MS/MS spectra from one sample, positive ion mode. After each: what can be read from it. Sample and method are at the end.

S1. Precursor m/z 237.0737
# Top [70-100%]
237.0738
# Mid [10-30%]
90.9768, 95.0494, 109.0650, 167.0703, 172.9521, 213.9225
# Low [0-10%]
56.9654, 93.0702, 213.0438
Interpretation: Likely formula C10H14O5 ([M+Na]+, ion C10H14NaO5+). A better scan would help confirm this. Estimated probability 0.90. RT 1.3 min.
Peak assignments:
  237.0738 C10H14NaO5+ (precursor)
  167.0703 C9H11O3+ loss of CH3NaO2
  109.0650 C7H9O+
  95.0494 C6H7O+
  93.0702 C7H9+

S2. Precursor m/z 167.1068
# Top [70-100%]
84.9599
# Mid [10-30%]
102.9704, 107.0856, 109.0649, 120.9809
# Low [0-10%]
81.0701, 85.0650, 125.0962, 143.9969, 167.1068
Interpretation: Likely formula C10H14O2 ([M+H]+, ion C10H15O2+). Much of the strong signal is not assigned to this ion. RT 1.3 min.

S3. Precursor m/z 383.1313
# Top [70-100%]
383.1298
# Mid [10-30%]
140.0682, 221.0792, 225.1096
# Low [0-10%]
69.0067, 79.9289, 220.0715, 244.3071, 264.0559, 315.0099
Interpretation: Ion formula probably C16H24NaO9+. Estimated probability 0.53. RT 1.4 min.
Peak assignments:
  383.1298 C16H24NaO9+ (precursor)
  225.1096 C10H18NaO4+
  221.0792 C10H14NaO4+
  220.0715 C10H13NaO4+•

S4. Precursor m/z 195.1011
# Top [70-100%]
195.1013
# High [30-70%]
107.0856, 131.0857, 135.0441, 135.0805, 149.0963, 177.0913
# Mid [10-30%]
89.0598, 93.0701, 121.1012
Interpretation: Likely formula C11H14O3 ([M+H]+, ion C11H15O3+). Estimated probability 0.82. RT 1.4 min.
Peak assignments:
  195.1013 C11H15O3+ (precursor)
  177.0913 C11H13O2+ loss of H2O
  149.0963 C10H13O+ loss of CH2O2
  135.0441 C8H7O2+ loss of C3H8O
  131.0857 C10H11+ loss of CH2O2 + H2O
  107.0856 C8H11+ loss of C3H4O3
  93.0701 C7H9+

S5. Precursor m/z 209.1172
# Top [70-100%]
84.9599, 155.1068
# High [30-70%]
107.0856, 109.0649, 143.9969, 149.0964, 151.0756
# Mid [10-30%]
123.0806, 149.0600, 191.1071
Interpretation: Composition C12H17O3+; not identified further. Estimated probability 1.00. RT 1.4 min.
Peak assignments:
  191.1071 C12H15O2+ loss of H2O
  155.1068 C9H15O2+ loss of C3H2O
  151.0756 C9H11O2+ loss of C3H6O
  149.0964 C10H13O+ loss of C2H4O2
  149.0600 C9H9O2+ loss of C3H8O
  109.0649 C7H9O+
  107.0856 C8H11+

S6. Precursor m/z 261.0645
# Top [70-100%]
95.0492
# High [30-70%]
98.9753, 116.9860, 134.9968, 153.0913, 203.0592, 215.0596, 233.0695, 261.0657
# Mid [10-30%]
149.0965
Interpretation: Probably not a sample metabolite as such: calcium adduct ion, CaC9H17O6+. Estimated probability 0.55. RT 1.4 min.

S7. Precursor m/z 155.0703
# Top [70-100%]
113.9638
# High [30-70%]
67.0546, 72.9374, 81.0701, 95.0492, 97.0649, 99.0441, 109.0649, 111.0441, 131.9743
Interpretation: Likely formula C8H10O3 ([M+H]+, ion C8H11O3+). Estimated probability 0.72. RT 1.4 min.
Peak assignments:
  111.0441 C6H7O2+ loss of C2H4O
  109.0649 C7H9O+ loss of CH2O2
  99.0441 C5H7O2+ loss of C3H4O
  97.0649 C6H9O+ loss of C2H2O2
  95.0492 C6H7O+ loss of C2H4O2
  81.0701 C6H9+ loss of C2H2O3
  67.0546 C5H7+ loss of C3H4O3

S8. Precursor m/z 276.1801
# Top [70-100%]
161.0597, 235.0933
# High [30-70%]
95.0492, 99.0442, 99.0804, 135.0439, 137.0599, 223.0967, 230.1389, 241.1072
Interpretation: Likely formula C13H25NO5 ([M+H]+, ion C13H26NO5+). A better scan would help confirm this. Estimated probability 0.74. RT 1.4 min.
Peak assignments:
  230.1389 C11H20NO4+ loss of C2H6O
  137.0599 C8H9O2+
  135.0439 C8H7O2+
  99.0804 C6H11O+
  99.0442 C5H7O2+
  95.0492 C6H7O+

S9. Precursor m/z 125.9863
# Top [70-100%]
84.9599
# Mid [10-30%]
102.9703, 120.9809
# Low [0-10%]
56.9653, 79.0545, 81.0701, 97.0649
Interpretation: Probably not a sample metabolite as such: calcium adduct ion, CaC3H4NO2+. Estimated probability 0.65. RT 1.4 min.

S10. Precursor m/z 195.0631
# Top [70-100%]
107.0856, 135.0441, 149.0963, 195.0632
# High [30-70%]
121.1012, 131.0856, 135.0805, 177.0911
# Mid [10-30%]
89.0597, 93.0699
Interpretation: Ion formula probably C8H12NaO4+. A better scan would help confirm this. RT 1.4 min.

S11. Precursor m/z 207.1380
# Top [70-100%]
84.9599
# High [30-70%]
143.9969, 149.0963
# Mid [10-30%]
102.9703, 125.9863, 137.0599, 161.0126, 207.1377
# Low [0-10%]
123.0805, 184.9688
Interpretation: Composition C13H19O2+; not identified further. A better scan would help confirm this. Much of the strong signal is not assigned to this ion. RT 1.4 min.

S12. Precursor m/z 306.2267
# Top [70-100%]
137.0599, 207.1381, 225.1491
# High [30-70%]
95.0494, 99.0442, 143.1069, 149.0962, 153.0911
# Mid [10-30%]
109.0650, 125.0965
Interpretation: Likely formula C15H28O5 ([M+NH4]+, ion C15H32NO5+). A better scan would help confirm this. Estimated probability 0.78. RT 1.4 min.
Peak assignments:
  225.1491 C13H21O3+ loss of C2H11NO2
  207.1381 C13H19O2+ loss of C2H13NO3
  153.0911 C9H13O2+
  149.0962 C10H13O+
  143.1069 C8H15O2+
  137.0599 C8H9O2+
  109.0650 C7H9O+
  99.0442 C5H7O2+
  95.0494 C6H7O+

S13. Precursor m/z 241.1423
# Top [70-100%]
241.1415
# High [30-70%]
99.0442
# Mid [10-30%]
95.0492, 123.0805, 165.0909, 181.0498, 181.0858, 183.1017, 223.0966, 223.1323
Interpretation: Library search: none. Formula: undetermined. Losses from the precursor: H2O to 223.1323. RT 1.4 min.

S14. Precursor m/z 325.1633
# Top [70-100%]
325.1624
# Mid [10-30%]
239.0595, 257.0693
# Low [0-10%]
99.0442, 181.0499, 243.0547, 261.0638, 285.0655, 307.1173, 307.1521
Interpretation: Likely formula C15H26O6 ([M+Na]+, ion C15H26NaO6+). RT 1.5 min.

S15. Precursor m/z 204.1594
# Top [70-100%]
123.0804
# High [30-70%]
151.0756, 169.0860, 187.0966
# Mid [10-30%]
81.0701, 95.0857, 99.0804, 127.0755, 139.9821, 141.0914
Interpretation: Likely formula C10H18O3 ([M+NH4]+, ion C10H22NO3+). Estimated probability 0.77. RT 1.5 min.
Peak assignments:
  141.0914 C8H13O2+ loss of C2H9NO
  127.0755 C7H11O2+ loss of C3H11NO
  99.0804 C6H11O+
  95.0857 C7H11+
  81.0701 C6H9+

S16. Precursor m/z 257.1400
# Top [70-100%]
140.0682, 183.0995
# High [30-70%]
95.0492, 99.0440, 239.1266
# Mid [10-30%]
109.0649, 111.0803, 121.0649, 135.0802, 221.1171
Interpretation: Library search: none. Formula: undetermined. RT 1.5 min.

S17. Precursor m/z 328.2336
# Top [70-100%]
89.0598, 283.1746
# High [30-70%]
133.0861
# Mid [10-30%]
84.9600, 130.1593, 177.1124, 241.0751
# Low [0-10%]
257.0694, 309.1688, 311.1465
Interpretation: Ion formula probably C14H34NO7+. Likely class: Organooxygen compounds. Estimated probability 0.90. RT 1.5 min.
Peak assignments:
  283.1746 C12H27O7+ loss of C2H7N
  177.1124 C8H17O4+
  89.0598 C4H9O2+

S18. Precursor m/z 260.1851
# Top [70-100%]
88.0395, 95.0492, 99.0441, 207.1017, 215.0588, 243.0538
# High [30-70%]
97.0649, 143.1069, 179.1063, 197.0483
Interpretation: Composition C13H26NO4+; not identified further. A better scan would help confirm this. Estimated probability 0.97. RT 1.5 min.
Peak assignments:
  179.1063 C11H15O2+ loss of C2H11NO2
  143.1069 C8H15O2+
  99.0441 C5H7O2+
  97.0649 C6H9O+
  95.0492 C6H7O+

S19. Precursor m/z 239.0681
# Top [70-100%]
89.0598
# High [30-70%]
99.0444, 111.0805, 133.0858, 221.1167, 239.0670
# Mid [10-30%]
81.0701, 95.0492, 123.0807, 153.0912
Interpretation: Likely formula C10H16O4 ([M+K]+, ion C10H16KO4+). Estimated probability 0.76. RT 1.5 min.
Peak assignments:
  239.0670 C10H16KO4+ (precursor)
  153.0912 C9H13O2+ loss of CH3KO2
  111.0805 C7H11O+
  99.0444 C5H7O2+
  95.0492 C6H7O+
  89.0598 C4H9O2+
  81.0701 C6H9+

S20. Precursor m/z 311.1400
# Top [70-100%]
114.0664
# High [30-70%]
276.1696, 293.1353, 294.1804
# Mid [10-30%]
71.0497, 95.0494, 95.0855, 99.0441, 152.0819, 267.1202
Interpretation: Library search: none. Formula: undetermined. Fragments with one fitting formula: 152.0819 C7H10N3O+, 95.0855 C7H11+, 95.0494 C6H7O+, 71.0497 C4H7O+. RT 1.5 min.

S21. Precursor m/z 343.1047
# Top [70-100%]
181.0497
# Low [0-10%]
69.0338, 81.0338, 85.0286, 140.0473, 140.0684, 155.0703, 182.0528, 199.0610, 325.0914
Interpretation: [M+H-H2O]+ of C15H20O10; a weak lead is COc1cc(C(=O)OCC2OC(O)C(O)C(O)C2O)cc(OC)c1O or something close to it. Estimated probability 0.59. RT 1.5 min.
Peak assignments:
  325.0914 C15H17O8+ loss of H2O
  199.0610 C9H11O5+
  181.0497 C9H9O4+
  155.0703 C8H11O3+
  85.0286 C4H5O2+
  81.0338 C5H5O+
Chance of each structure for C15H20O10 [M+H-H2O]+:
  59% COc1cc(C(=O)OCC2OC(O)C(O)C(O)C2O)cc(OC)c1O
  5% Benzoic acid + 1O, 2MeO, O-Hex, COc1cc(C(=O)OC2OC(CO)C(O)C(O)C2O)cc(OC)c1O
  36% not listed

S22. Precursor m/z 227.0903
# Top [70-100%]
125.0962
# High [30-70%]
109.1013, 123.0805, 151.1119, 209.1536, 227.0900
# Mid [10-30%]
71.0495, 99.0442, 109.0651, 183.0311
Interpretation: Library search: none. Candidate ion formulas, none certain: C11H15O5+ (score 0.19, explains 85%). Fragments with one fitting formula: 109.1013 C8H13+, 109.0651 C7H9O+, 71.0495 C4H7O+. RT 1.6 min.

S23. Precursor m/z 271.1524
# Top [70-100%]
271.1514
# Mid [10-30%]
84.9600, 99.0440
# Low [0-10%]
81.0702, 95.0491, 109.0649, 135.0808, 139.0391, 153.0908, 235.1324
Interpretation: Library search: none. Formula: undetermined. Losses from the precursor: 2 H2O to 235.1324. Fragments with one fitting formula: 81.0702 C6H9+. RT 1.6 min.

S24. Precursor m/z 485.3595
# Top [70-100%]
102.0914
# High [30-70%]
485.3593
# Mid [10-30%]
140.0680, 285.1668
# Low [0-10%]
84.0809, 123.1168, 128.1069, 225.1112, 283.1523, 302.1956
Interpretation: [M+H]+ of C26H48N2O6; best candidate, uncertain: CC1(C)CC(OC(=O)CCC(=O)OC2CC(C)(C)N(CCO)C(C)(C)C2)CC(C)(C)N1CCO. Estimated probability 0.70. RT 1.6 min.
Peak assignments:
  485.3593 C26H49N2O6+ (precursor)
  302.1956 C15H28NO5+
  123.1168 C9H15+
  102.0914 C5H12NO+
Chance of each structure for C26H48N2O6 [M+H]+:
  70% CC1(C)CC(OC(=O)CCC(=O)OC2CC(C)(C)N(CCO)C(C)(C)C2)CC(C)(C)N1CCO
  4% CCON1C(C)(C)CC(OC(=O)CCC(=O)OC2CC(C)(C)N(OCC)C(C)(C)C2)CC1(C)C
  26% not listed

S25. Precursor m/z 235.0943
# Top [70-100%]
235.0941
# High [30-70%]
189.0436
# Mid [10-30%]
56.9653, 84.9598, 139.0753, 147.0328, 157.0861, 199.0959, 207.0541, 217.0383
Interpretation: Ion formula probably C11H16NaO4+. A better scan would help confirm this. RT 1.6 min.

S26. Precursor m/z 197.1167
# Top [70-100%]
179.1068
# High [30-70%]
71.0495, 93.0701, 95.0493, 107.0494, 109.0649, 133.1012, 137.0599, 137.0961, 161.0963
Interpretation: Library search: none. Formula: undetermined. Losses from the precursor: H2O to 179.1068, 2 H2O to 161.0963, C2H4O2 to 137.0961. Fragments with one fitting formula: 107.0494 C7H7O+, 93.0701 C7H9+, 71.0495 C4H7O+. RT 1.6 min.

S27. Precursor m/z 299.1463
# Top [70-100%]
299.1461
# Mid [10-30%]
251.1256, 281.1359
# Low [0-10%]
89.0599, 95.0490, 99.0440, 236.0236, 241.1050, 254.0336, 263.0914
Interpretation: Ion formula probably C13H24NaO6+. Estimated probability 0.59. RT 1.6 min.
Peak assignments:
  299.1461 C13H24NaO6+ (precursor)
  281.1359 C13H22NaO5+ loss of H2O
  251.1256 C12H20NaO4+ loss of CH4O2
  241.1050 C10H18NaO5+ loss of C3H6O
  99.0440 C5H7O2+
  95.0490 C6H7O+
  89.0599 C4H9O2+

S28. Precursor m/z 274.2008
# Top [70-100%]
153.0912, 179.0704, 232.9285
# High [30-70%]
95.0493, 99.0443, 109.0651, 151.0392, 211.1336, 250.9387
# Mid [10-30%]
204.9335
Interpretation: Composition C14H28NO4+; not identified further. A better scan would help confirm this. Much of the strong signal is not assigned to this ion. RT 1.7 min.

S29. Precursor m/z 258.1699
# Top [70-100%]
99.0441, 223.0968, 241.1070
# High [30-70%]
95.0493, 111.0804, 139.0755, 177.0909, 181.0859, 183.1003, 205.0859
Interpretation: Likely formula C13H20O4 ([M+NH4]+, ion C13H24NO4+). Estimated probability 0.79. RT 1.7 min.
Peak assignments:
  181.0859 C10H13O3+ loss of C3H11NO
  177.0909 C11H13O2+ loss of C2H11NO2
  139.0755 C8H11O2+
  111.0804 C7H11O+
  99.0441 C5H7O2+
  95.0493 C6H7O+

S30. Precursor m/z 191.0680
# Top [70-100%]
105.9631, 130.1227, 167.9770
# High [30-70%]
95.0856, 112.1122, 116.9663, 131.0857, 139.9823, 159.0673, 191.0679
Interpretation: Ion formula probably C9H12NaO3+. A better scan would help confirm this. Much of the strong signal is not assigned to this ion. RT 1.7 min.

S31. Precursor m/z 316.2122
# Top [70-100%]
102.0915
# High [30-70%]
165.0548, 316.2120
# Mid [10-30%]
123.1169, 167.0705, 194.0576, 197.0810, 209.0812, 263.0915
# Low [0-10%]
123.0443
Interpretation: Likely formula C16H29NO5 ([M+H]+, ion C16H30NO5+). A better scan would help confirm this. Estimated probability 0.87. RT 1.7 min.
Peak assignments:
  316.2120 C16H30NO5+ (precursor)
  167.0705 C9H11O3+
  165.0548 C9H9O3+
  123.1169 C9H15+
  123.0443 C7H7O2+
  102.0915 C5H12NO+
Chance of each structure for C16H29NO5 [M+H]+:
  36% COC(=O)CCC(=O)OCCN1C(C)(C)CC(O)CC1(C)C
  4% C=C(CC(=O)OC)OOCCN1C(C)(C)CC(O)CC1(C)C
  60% not listed

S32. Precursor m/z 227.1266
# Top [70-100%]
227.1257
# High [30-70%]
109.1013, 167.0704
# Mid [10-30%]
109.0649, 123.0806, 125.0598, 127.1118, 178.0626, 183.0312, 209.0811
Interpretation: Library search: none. Candidate ion formulas, none certain: C12H19O4+ (score 0.82, explains 85%). If C12H19O4+: main product ions: 167.0704 C9H11O3+, 127.1118 C8H15O+, 125.0598 C7H9O2+, 109.1013 C8H13+, 109.0649 C7H9O+. RT 1.7 min.

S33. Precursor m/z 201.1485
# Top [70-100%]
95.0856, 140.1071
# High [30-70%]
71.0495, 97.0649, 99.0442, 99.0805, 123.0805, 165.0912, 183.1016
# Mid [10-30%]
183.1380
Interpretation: Likely formula C11H20O3 ([M+H]+, ion C11H21O3+). Estimated probability 0.84. RT 1.7 min.
Peak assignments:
  183.1380 C11H19O2+ loss of H2O
  99.0805 C6H11O+
  99.0442 C5H7O2+
  97.0649 C6H9O+
  95.0856 C7H11+
  71.0495 C4H7O+

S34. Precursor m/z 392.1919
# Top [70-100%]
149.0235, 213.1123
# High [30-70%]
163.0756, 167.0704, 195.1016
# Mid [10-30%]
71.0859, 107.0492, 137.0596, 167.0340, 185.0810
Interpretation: [M+NH4]+ of C17H26O9; a weak lead is Dihydrosyringin, COc1cc(CCCO)cc(OC)c1OC1OC(CO)C(O)C(O)C1O or something close to it. Estimated probability 0.61. RT 1.7 min.
Peak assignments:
  213.1123 C11H17O4+
  195.1016 C11H15O3+
  185.0810 C9H13O4+
  167.0704 C9H11O3+
  167.0340 C8H7O4+
  163.0756 C10H11O2+
  149.0235 C8H5O3+
  137.0596 C8H9O2+
  107.0492 C7H7O+
  71.0859 C5H11+
Chance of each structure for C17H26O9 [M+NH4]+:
  61% Dihydrosyringin, COc1cc(CCCO)cc(OC)c1OC1OC(CO)C(O)C(O)C1O
  39% not listed

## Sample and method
Source: Homo sapiens
Mass spectrometer: Q Exactive
Run details: extract: ethanol-water (9:1); material: vagina; clinical group: healthy; method: C18 positive ESI, Q Exactive
Data set: Amerindians UrbanizationGradient
